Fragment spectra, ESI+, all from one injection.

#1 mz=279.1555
Intense (20-100%)	105.076 149.023 [C8H5O3+] 279.152
Moderate (5-20%)	95.090 148.999 150.027 150.052 167.036 [C8H7O4+] 167.140 191.103 205.085 [C12H13O3+ loss of C4H10O] 220.183 234.193 262.137
What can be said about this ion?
[M+H]+ of C16H22O4; a weak lead is Dibutyl phthalate, CCCCOC(=O)c1ccccc1C(=O)OCCCC or something close to it. Likely class: Benzene and substituted derivatives. A better scan would help confirm this. Retention 376 s.
Structure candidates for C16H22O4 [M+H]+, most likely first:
Dibutyl phthalate, CCCCOC(=O)c1ccccc1C(=O)OCCCC: 22%
none of these: 78%

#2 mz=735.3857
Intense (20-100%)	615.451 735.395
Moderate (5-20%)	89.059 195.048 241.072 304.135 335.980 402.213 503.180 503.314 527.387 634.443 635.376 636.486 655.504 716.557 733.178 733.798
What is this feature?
Small ions: 89.059 C4H9O2+. Commonly read as 89.059 (polyethylene glycol unit), though other structures fit. Retention 447 s.

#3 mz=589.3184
Intense (20-100%)	171.099 189.116 211.106 213.109 227.129 [C12H19O4+] 228.129 243.065 [C14H11O4+] 365.202 383.209 [C20H31O7+] 385.252 401.216 [C20H33O8+] 402.220 415.230 [C21H35O8+] 426.243 502.057 535.357 553.302 [C29H45O10+ loss of 2 H2O] 571.314 [C29H47O11+ loss of H2O]
Which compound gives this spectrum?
Ion formula probably C29H49O12+. Retention 302 s.

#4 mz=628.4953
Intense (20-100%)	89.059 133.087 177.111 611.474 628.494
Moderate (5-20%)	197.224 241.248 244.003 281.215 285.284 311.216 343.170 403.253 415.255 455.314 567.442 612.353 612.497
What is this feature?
Ion formula probably C32H70NO10+. A better scan would help confirm this. Retention 436 s.

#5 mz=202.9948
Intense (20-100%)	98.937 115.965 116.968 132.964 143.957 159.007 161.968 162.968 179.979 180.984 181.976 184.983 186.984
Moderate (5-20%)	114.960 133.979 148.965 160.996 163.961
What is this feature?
Neutral losses: H2O to 184.983, CO2 to 159.007. Retention 599 s.

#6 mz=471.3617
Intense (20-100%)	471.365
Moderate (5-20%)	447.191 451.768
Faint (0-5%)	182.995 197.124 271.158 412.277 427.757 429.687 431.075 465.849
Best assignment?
Ion formula probably C25H52NaO6+. Another ion of the same compound would help confirm this. Retention 462 s.

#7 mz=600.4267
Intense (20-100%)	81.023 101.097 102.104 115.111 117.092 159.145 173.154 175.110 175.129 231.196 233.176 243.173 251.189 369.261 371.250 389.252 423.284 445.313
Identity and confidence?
Small ions: 102.104 C4H12N3+. Retention 523 s.

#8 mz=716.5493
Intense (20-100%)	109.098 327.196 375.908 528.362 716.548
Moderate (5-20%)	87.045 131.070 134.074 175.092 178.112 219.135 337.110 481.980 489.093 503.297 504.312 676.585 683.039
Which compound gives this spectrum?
Ion formula probably C36H78NO12+. A better scan would help confirm this. Retention 435 s.

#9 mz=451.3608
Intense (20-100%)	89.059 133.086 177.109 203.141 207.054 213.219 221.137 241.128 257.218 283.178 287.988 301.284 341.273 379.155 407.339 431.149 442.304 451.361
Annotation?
Ion formula probably C24H51O7+. A better scan would help confirm this. Much of the strong signal is not assigned to this ion. Retention 400 s.

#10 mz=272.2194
Intense (20-100%)	90.055 [C3H8NO2+] 272.222 [C15H30NO3+ precursor]
Moderate (5-20%)	83.087 [C6H11+] 91.058 107.086 [C8H11+] 109.115 129.085 143.101 181.157 [C12H21O+ loss of C3H9NO2] 183.179 213.159 219.208 220.197 226.231 229.185 237.225 255.114 255.193 [C15H27O3+ loss of NH3]
What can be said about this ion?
Ion C15H30NO3+, likely [M+H]+ of C15H29NO3; structure open. Retention 345 s.

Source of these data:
Species: Homo sapiens
Mass spectrometer: maXis
Clinical group: healthy
Method: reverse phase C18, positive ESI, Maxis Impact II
Material: skin swab, lower back
Time: Week 3
Title: Lululemon clothes study
